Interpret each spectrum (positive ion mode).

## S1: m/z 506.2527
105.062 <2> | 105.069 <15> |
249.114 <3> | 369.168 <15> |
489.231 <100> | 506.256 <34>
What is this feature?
Ion formula probably C30H36NO6+. (p = 0.57). Eluted at 85 s.
Assigned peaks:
105.069 C8H9+
369.168 C22H25O5+
489.231 C30H33O6+
506.256 C30H36NO6+ (precursor)

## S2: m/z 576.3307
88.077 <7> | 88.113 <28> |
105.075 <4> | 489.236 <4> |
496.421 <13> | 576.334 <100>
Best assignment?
By mass alone: 88.113 C5H14N+, 88.077 C4H10NO+. Formula: undetermined. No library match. Eluted at 86 s.

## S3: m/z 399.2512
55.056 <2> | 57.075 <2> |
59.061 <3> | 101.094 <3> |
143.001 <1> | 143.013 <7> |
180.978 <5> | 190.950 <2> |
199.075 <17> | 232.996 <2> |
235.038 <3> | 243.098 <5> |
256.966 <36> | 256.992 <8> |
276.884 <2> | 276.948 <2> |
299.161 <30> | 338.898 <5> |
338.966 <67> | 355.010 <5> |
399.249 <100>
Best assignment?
Ion formula probably C18H40O7P+. Eluted at 88 s.

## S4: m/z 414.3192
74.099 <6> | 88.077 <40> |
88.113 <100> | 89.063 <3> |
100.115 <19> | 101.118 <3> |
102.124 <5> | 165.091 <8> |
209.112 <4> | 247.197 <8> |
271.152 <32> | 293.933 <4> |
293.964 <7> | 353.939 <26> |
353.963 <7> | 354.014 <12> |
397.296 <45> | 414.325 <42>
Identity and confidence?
Ion formula probably C23H44NO5+. This scan alone may not settle the call. (p = 0.90). Eluted at 92 s.
Assigned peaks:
165.091 C10H13O2+
271.152 C14H23O5+
397.296 C23H41O5+
414.325 C23H44NO5+ (precursor)

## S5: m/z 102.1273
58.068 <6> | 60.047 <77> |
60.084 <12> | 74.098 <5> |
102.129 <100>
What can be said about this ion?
Ion formula probably C6H16N+. Eluted at 95 s.

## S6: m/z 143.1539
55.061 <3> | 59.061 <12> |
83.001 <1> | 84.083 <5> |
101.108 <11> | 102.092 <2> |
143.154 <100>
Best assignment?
C8H19N2+; most likely C8H18N2 as [M+H]+. No structure assigned. (p = 0.87). Eluted at 97 s.
Candidates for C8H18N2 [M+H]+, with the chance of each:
N,N'-di(propan-2-yl)ethene-1,2-diamine, CC(C)NC=CNC(C)C: 0.06
N,N'-di(propan-2-yl)ethanimidamide, CC(=NC(C)C)NC(C)C: 0.06
none of these: 0.88
Assigned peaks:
59.061 C2H7N2+
101.108 C5H13N2+
143.154 C8H19N2+ (precursor)

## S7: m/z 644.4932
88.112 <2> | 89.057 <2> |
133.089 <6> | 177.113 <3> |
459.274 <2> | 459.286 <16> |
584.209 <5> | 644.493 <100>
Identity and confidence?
Ion formula probably C32H70NO11+. This spectrum alone may not be enough to confirm it. Eluted at 99 s.

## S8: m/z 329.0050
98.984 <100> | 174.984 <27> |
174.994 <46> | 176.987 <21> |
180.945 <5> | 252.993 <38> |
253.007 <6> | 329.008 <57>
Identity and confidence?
Reads as inorganic or metal-containing ion. (p = 0.80). Eluted at 100 s.

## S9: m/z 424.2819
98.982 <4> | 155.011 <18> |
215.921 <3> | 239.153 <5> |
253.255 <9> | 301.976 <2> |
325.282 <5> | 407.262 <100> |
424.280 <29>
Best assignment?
Candidate ion formulas, none certain: C27H38NO3+, score 0.15. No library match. Eluted at 101 s.

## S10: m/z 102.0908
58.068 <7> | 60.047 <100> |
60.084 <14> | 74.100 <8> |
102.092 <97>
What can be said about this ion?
Ion formula probably C5H12NO+. Eluted at 105 s.

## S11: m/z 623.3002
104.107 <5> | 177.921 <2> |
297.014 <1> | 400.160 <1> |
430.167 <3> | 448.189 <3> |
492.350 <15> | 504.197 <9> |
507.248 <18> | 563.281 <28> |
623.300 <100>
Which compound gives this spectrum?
Losses from the precursor: C2H4O2 to 563.281. By mass alone: 104.107 C5H14NO+. Commonly read as 104.107 (choline), though other structures fit. Formula: undetermined. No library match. Eluted at 114 s.

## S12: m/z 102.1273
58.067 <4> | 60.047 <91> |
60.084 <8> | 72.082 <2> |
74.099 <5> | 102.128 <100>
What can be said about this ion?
Ion formula probably C6H16N+. Eluted at 126 s.

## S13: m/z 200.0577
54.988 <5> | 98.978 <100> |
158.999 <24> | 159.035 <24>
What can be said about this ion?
Reads as calcium adduct ion (CaC7H14NO3+). (p = 0.58). Eluted at 126 s.

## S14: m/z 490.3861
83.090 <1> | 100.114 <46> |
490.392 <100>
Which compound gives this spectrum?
Ion formula probably C30H52NO4+. This scan alone may not settle the call. Eluted at 128 s.

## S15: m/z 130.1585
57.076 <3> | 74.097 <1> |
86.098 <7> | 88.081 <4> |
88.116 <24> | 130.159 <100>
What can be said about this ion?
Ion formula probably C8H20N+. This scan alone may not settle the call. Eluted at 131 s.

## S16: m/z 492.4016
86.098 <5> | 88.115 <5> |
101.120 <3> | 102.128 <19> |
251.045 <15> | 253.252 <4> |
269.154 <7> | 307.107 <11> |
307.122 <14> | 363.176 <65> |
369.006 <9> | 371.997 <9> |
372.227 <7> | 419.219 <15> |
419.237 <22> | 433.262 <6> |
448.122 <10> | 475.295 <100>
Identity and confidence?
Ion formula probably C28H55NNaO4+. Another ion of the same compound would help confirm this. Eluted at 132 s.

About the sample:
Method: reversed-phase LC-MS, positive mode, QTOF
Run type: standard
Material: lipid standards
Project: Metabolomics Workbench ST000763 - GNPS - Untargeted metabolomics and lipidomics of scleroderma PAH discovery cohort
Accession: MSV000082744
